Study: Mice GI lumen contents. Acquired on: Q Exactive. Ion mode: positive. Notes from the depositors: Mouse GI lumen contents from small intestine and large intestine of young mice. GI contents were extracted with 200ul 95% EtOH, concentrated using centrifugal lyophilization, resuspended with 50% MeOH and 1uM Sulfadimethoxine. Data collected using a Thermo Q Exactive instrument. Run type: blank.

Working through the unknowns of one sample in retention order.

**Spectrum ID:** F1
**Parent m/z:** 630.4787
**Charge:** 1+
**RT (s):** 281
(69.0701 3)
(87.0440 6) C4H7O2+
(89.0597 100) C4H9O2+
(90.0631 4)
(133.0861 65) C6H13O3+
(134.0894 4)
(151.0963 3)
(177.1122 14) C8H17O4+
(195.1230 5) C8H19O5+
(239.1487 7) C10H23O6+
(269.2590 3)
(283.1750 8) C12H27O7+
(327.2006 4) C14H31O8+
(415.2536 7) C18H39O10+
Call: Likely formula C31H64O11 ([M+NH4]+, ion C31H68NO11+).
Ranked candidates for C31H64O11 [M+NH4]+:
- CCCCCCCCCCCOCCOCCOCCOCCOCCOCCOCCOCCOCCOCCO (35%)
- CCCCCC(CCCCC)OCCOCCOCCOCCOCCOCCOCCOCCOCCOCCO (7%)
- something else (58%)

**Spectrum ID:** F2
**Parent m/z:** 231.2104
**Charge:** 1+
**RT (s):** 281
(55.0546 17) C4H7+
(57.0703 33) C4H9+
(62.0604 19)
(69.0701 31) C5H9+
(71.0857 16) C5H11+
(72.0446 19)
(81.0700 21) C6H9+
(83.0856 28) C6H11+
(95.0855 24) C7H11+
(97.1011 26) C7H13+
(107.0855 38) C8H11+
(109.1012 31) C8H13+
(119.0856 13) C9H11+
(121.1013 22)
(123.1169 32)
(135.1169 21) C10H15+
(202.2168 100)
(203.2202 30)
(212.2008 31)
(213.1850 36)
(214.1882 11)
(231.2115 36) C17H27+ precursor
Call: Tentative composition C17H27+.

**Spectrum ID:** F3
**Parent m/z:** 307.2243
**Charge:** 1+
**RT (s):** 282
(57.0703 12) C4H9+
(69.0701 6) C5H9+
(71.0858 16) C5H11+
(81.0700 7) C6H9+
(83.0856 4) C6H11+
(85.0649 4) C5H9O+
(89.0597 38)
(93.0698 4) C7H9+
(95.0855 8) C7H11+
(107.0855 6) C8H11+
(109.0648 4) C7H9O+
(109.1012 9) C8H13+
(111.0806 5) C7H11O+
(121.1013 10)
(123.0804 14) C8H11O+
(123.1170 4)
(133.0860 10)
(183.1744 6) C12H23O+
(249.1824 69) C14H26NaO2+
(250.1858 11)
(291.1951 5)
(307.2240 100) C17H32NaO3+ precursor
Call: Tentative composition C17H32NaO3+. This ion alone may not settle the call.

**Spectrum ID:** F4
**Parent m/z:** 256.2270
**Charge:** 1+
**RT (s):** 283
(55.0547 10) C4H7+
(57.0703 8) C4H9+
(67.0545 13) C5H7+
(69.0702 22) C5H9+
(81.0700 23) C6H9+
(83.0856 17) C6H11+
(95.0855 30) C7H11+
(97.1012 21) C7H13+
(107.0855 6) C8H11+
(109.1012 19) C8H13+
(111.1168 8) C8H15+
(121.1012 14)
(123.1169 12)
(133.1013 7) C10H13+
(139.1119 6) C9H15O+
(147.1169 8)
(203.1795 16) C15H23+
(221.1898 9) C15H25O+
(225.0730 9)
(240.0966 100)
(241.1000 10)
(256.2268 7) C15H30NO2+ precursor
Call: Likely formula C15H26O2 ([M+NH4]+, ion C15H30NO2+).

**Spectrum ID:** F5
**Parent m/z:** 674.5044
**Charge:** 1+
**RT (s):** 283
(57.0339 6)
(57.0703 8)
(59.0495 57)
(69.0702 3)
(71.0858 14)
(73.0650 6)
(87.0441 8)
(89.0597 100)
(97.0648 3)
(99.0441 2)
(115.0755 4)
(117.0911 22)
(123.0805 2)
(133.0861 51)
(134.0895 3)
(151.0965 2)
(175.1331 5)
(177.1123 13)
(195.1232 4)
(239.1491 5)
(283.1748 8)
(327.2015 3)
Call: Low-mass fragments fit 133.0861 C6H13O3+, 117.0911 C6H13O2+, 89.0597 C4H9O2+, 87.0441 C4H7O2+, 73.0650 C4H9O+, 71.0858 C5H11+, 59.0495 C3H7O+, 57.0703 C4H9+, 57.0339 C3H5O+. Often a marker: 133.0861 (polyethylene glycol unit), 89.0597 (polyethylene glycol unit); isomers are possible.

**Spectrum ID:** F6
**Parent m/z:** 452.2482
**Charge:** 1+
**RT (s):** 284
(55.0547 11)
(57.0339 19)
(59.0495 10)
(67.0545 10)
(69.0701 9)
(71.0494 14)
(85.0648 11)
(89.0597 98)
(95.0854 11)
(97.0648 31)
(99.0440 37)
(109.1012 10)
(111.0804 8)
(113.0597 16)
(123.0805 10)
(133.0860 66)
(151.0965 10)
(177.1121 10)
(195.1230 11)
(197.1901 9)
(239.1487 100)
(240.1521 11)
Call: Candidate ion formulas, none certain: C20H38NO10+ (96% of fragment height). Top candidate: [M+NH4]+ of C20H34O10. Under C20H38NO10+: fragment formulas: 239.1487 C10H23O6+, 197.1901 C13H25O+, 195.1230 C8H19O5+, 177.1121 C8H17O4+, 151.0965 C6H15O4+, 133.0860 C6H13O3+, 123.0805 C8H11O+, 113.0597 C6H9O2+, 111.0804 C7H11O+, 109.1012 C8H13+, 99.0440 C5H7O2+, 97.0648 C6H9O+, 95.0854 C7H11+, 89.0597 C4H9O2+, 85.0648 C5H9O+, 71.0494 C4H7O+, 69.0701 C5H9+, 67.0545 C5H7+, 59.0495 C3H7O+, 57.0339 C3H5O+, 55.0547 C4H7+.

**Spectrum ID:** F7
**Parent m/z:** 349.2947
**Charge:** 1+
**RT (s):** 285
(55.0547 8) C4H7+
(57.0703 11) C4H9+
(69.0701 26) C5H9+
(71.0857 4) C5H11+
(81.0700 5) C6H9+
(83.0856 21) C6H11+
(85.1012 5) C6H13+
(89.0597 90)
(90.0631 4)
(95.0855 7) C7H11+
(97.1012 30) C7H13+
(105.0699 6) C8H9+
(107.0703 14) C4H11O3+
(109.1012 5) C8H13+
(111.1169 21) C8H15+
(123.0805 5) C8H11O+
(125.1326 9) C9H17+
(133.0861 16)
(151.0965 100) C6H15O4+
(152.0999 7)
(183.1745 6) C12H23O+
(310.2355 4)
Call: Tentatively 2-[2-[2-(2-undecoxyethoxy)ethoxy]ethoxy]ethanol, CCCCCCCCCCCOCCOCCOCCOCCO or a related isomer (C19H40O5, [M+H]+).

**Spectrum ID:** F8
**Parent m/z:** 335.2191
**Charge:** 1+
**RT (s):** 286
(57.0703 4) C4H9+
(69.0701 7) C5H9+
(81.0700 6) C6H9+
(83.0856 5) C6H11+
(89.0596 6)
(95.0855 8) C7H11+
(97.0647 4) C6H9O+
(99.0440 5) C5H7O2+
(107.0702 4) C4H11O3+
(107.0854 4) C8H11+
(109.1012 7) C8H13+
(121.1012 8)
(123.0805 18) C8H11O+
(123.1169 4)
(247.2031 26) C15H28NaO+
(248.2065 5)
(273.2191 6) C17H30NaO+
(292.2262 5)
(313.1689 4)
(317.2087 21) C18H30NaO3+
(318.2129 5)
(335.2190 100) C18H32NaO4+ precursor
Call: Likely formula C18H32O4 ([M+Na]+, ion C18H32NaO4+).

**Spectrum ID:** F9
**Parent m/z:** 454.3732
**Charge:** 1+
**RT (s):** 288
(57.0703 6) C4H9+
(69.0701 12) C5H9+
(71.0858 4)
(83.0856 9) C6H11+
(87.0441 5) C4H7O2+
(89.0597 100) C4H9O2+
(90.0631 4)
(95.0855 6) C7H11+
(97.1012 13) C7H13+
(107.0703 10) C4H11O3+
(109.1012 7) C8H13+
(111.1169 10) C8H15+
(123.0805 5) C8H11O+
(125.0961 5) C8H13O+
(133.0861 65) C6H13O3+
(134.0894 5)
(151.0965 13) C6H15O4+
(177.1122 9) C8H17O4+
(195.1230 12) C8H19O5+
(228.1959 10) C13H26NO2+
(239.1488 57) C10H23O6+
(240.1521 11)
Call: Tentatively CCCCCCCCCCCOCCOCCOCCOCCOCCOCCO or a related isomer (C23H48O7, [M+NH4]+).

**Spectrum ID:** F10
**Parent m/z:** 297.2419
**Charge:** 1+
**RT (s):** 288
(55.0547 17) C4H7+
(57.0339 20) C3H5O+
(57.0703 27) C4H9+
(67.0545 43) C5H7+
(69.0701 37) C5H9+
(71.0494 31) C4H7O+
(81.0699 87) C6H9+
(83.0855 39) C6H11+
(85.0648 21) C5H9O+
(93.0698 24) C7H9+
(95.0854 100) C7H11+
(97.1011 23) C7H13+
(107.0855 33) C8H11+
(109.1012 78) C8H13+
(121.1012 35)
(123.1168 32)
(133.1013 17) C10H13+
(135.1169 27) C10H15+
(149.1326 22) C11H17+
(261.2211 31) C18H29O+
(279.2314 97) C18H31O2+
(280.2348 18)
Call: Tentatively the lipid FA 18:1;O2 (C18H34O4, [M+H-H2O]+).

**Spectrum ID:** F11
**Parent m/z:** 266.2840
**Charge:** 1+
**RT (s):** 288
(57.0339 20)
(57.0703 31) C4H9+
(67.0545 25) C5H7+
(69.0701 43) C5H9+
(81.0699 49) C6H9+
(83.0856 38) C6H11+
(85.0648 22)
(93.0699 16) C7H9+
(95.0855 77) C7H11+
(97.1011 25) C7H13+
(107.0855 31) C8H11+
(109.1012 100) C8H13+
(111.1168 16) C8H15+
(121.1012 37)
(123.1169 54)
(127.1118 19)
(133.1012 16)
(135.1169 28) C10H15+
(137.1326 19) C10H17+
(149.1325 19)
(249.1844 16)
(266.2839 67) C18H36N+ precursor
Call: Likely formula C18H32 ([M+NH4]+, ion C18H36N+).

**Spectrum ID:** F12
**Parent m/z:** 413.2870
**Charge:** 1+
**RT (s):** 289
(57.0703 2)
(69.0701 3)
(81.0699 3)
(83.0856 2)
(89.0596 25)
(95.0853 4)
(97.1011 3)
(107.0855 6) C8H11+
(109.1012 4) C8H13+
(119.0856 100) C9H11+
(121.1012 3)
(123.0805 6) C8H11O+
(133.0861 11)
(135.0805 10) C9H11O+
(137.0961 3)
(177.1122 2)
(239.1485 2)
(327.2015 2)
(413.2869 58) C21H42NaO6+ precursor
Call: Likely formula C21H42O6 ([M+Na]+, ion C21H42NaO6+). This ion alone may not settle the call.

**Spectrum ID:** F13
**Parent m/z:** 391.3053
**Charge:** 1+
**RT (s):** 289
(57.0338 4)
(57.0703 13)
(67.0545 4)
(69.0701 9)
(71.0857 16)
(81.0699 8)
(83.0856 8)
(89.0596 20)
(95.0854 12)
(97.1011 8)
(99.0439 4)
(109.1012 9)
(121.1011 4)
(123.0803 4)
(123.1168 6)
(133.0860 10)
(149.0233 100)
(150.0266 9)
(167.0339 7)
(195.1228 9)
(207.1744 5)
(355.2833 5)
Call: Tentative composition C21H43O6+. This ion alone may not settle the call.

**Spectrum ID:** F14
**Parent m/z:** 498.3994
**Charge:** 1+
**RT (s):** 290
(55.0547 3)
(57.0703 4) C4H9+
(69.0702 12) C5H9+
(71.0858 2)
(83.0856 8) C6H11+
(87.0440 3)
(89.0597 100) C4H9O2+
(90.0631 5)
(97.1012 10) C7H13+
(111.1169 9) C8H15+
(123.0806 2)
(125.1326 3)
(133.0861 59) C6H13O3+
(134.0893 4)
(151.0965 3)
(177.1122 14) C8H17O4+
(195.1229 6) C8H19O5+
(239.1488 6) C10H23O6+
(283.1749 49) C12H27O7+
(284.1783 8)
Call: Tentative composition C25H56NO8+.
Ranked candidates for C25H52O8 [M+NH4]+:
- OCCCCCCCCCCCCCOCCOCCOCCOCCOCCOCCO (in silico) (9%)
- CCCCCCCCCCCC(O)COCCOCCOCCOCCOCCOCCO (in silico) (3%)
- something else (88%)

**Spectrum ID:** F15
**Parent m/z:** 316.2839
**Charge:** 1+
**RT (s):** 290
(55.0547 15) C4H7+
(57.0703 17) C4H9+
(69.0701 32) C5H9+
(81.0700 45) C6H9+
(83.0856 65) C6H11+
(85.0648 15) C5H9O+
(88.0757 73) C4H10NO+
(95.0855 61) C7H11+
(97.1011 18) C7H13+
(101.0597 19) C5H9O2+
(106.0863 25) C4H12NO2+
(107.0856 16) C8H11+
(109.1012 68) C8H13+
(121.1012 23)
(123.1169 100)
(149.1326 24) C11H17+
(151.1481 22) C11H19+
(163.1480 17) C12H19+
(255.2316 23) C16H31O2+
(275.2091 85)
(276.2128 19)
(316.2841 36) C18H38NO3+ precursor
Call: Tentative composition C18H38NO3+.

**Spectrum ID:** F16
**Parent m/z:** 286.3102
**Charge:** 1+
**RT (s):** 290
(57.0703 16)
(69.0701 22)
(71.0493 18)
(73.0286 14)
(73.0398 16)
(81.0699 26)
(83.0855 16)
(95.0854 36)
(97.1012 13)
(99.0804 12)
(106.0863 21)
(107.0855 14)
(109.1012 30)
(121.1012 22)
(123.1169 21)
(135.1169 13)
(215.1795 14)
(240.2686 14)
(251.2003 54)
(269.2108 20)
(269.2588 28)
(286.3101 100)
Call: Precursor loses C2H6O to 240.2686. Low-mass fragments fit 83.0855 C6H11+, 81.0699 C6H9+, 73.0398 C2H5N2O+, 73.0286 C3H5O2+, 71.0493 C4H7O+, 69.0701 C5H9+, 57.0703 C4H9+.

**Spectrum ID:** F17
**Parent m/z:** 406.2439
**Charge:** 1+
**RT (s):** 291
(57.0703 13) C4H9+
(69.0701 17) C5H9+
(71.0494 11) C4H7O+
(81.0699 30) C6H9+
(83.0855 18) C6H11+
(85.0648 11) C5H9O+
(85.1012 14) C6H13+
(89.0597 73) C4H9O2+
(95.0855 33) C7H11+
(97.0648 14) C6H9O+
(97.1013 12) C7H13+
(99.0803 12) C6H11O+
(109.1013 31) C8H13+
(111.0806 11) C7H11O+
(113.0961 33) C7H13O+
(123.0805 14) C8H11O+
(123.1167 19)
(133.0860 39) C6H13O3+
(151.0965 20) C6H15O4+
(195.1229 86) C8H19O5+
(197.1903 100) C13H25O+
(325.2560 14)
Call: Likely formula C19H32O8 ([M+NH4]+, ion C19H36NO8+).

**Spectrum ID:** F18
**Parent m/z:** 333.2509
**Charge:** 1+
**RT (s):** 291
(55.0547 14) C4H7+
(57.0703 15) C4H9+
(69.0701 28) C5H9+
(81.0700 17) C6H9+
(83.0855 24) C6H11+
(85.0648 10) C5H9O+
(89.0597 40)
(95.0854 28) C7H11+
(97.1011 28) C7H13+
(99.0440 10) C5H7O2+
(109.1013 26) C8H13+
(111.1170 15) C8H15+
(121.1014 10)
(123.0804 12) C8H11O+
(123.1170 12)
(133.0862 18)
(135.1168 21) C10H15+
(149.0595 12) C9H9O2+
(151.0964 44)
(303.2037 11) C16H28N2NaO2+
(303.2404 14) C17H32N2NaO+
(333.2517 100) C18H34N2NaO2+ precursor
Call: Tentative composition C18H34N2NaO2+. This ion alone may not settle the call.

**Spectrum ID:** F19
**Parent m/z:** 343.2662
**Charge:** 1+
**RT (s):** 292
(55.0547 12) C4H7+
(57.0703 10) C4H9+
(67.0545 27) C5H7+
(69.0701 21) C5H9+
(77.0055 65) C2H5OS+
(81.0700 57) C6H9+
(83.0855 23) C6H11+
(95.0158 100) C2H7O2S+
(95.0854 52) C7H11+
(97.1012 17) C7H13+
(105.0335 15)
(107.0855 10) C8H11+
(109.1012 37) C8H13+
(121.1012 16)
(123.0805 11) C8H11O+
(123.1169 22)
(135.1170 11) C10H15+
(149.1326 10) C11H17+
(163.0752 23)
(325.2554 56) C20H37OS+
(326.2581 16)
(343.2656 10) C20H39O2S+ precursor
Call: Tentative composition C20H39O2S+.
Ranked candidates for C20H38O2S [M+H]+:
- CCCCCC=CCC=CCCCCCCCCS(=O)CCO (in silico) (16%)
- something else (84%)

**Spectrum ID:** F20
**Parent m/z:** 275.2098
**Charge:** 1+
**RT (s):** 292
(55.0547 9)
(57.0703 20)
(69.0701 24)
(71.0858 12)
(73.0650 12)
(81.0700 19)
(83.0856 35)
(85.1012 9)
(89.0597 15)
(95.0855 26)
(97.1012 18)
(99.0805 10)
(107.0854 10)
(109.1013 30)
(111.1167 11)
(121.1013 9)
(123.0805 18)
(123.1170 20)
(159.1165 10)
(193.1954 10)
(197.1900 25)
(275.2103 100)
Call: Low-mass fragments fit 159.1165 C12H15+, 123.0805 C8H11O+, 111.1167 C8H15+, 109.1013 C8H13+, 107.0854 C8H11+, 99.0805 C6H11O+, 97.1012 C7H13+, 95.0855 C7H11+, 85.1012 C6H13+, 83.0856 C6H11+, 81.0700 C6H9+, 73.0650 C4H9O+, 71.0858 C5H11+, 69.0701 C5H9+, 57.0703 C4H9+, 55.0547 C4H7+.

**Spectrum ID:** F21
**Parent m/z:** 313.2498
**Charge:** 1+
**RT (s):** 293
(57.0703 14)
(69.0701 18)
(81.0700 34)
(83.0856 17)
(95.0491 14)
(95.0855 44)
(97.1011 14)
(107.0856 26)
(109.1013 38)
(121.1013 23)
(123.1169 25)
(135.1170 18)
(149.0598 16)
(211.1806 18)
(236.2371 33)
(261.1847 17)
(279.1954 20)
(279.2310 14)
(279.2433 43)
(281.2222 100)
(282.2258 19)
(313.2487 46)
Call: Low-mass fragments fit 135.1170 C10H15+, 109.1013 C8H13+, 107.0856 C8H11+, 97.1011 C7H13+, 95.0855 C7H11+, 95.0491 C6H7O+, 83.0856 C6H11+, 81.0700 C6H9+, 69.0701 C5H9+, 57.0703 C4H9+.

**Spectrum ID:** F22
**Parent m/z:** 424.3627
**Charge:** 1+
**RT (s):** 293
(57.0703 2)
(69.0701 3)
(83.0855 3)
(87.0440 2)
(89.0597 78)
(90.0630 3)
(97.1013 2)
(99.0805 3)
(107.0703 7) C4H11O3+
(123.0806 2)
(133.0861 39)
(134.0893 3)
(151.0965 7) C6H15O4+
(177.1121 8)
(195.1230 100) C8H19O5+
(196.1263 8)
Call: Likely formula C22H46O6 ([M+NH4]+, ion C22H50NO6+).
Ranked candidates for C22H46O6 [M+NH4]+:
- CCCCCCCCCCCCC(O)COCCOCCOCCOCCO (30%)
- OCCCCCCCCCCCCCCOCCOCCOCCOCCO (in silico) (4%)
- something else (66%)
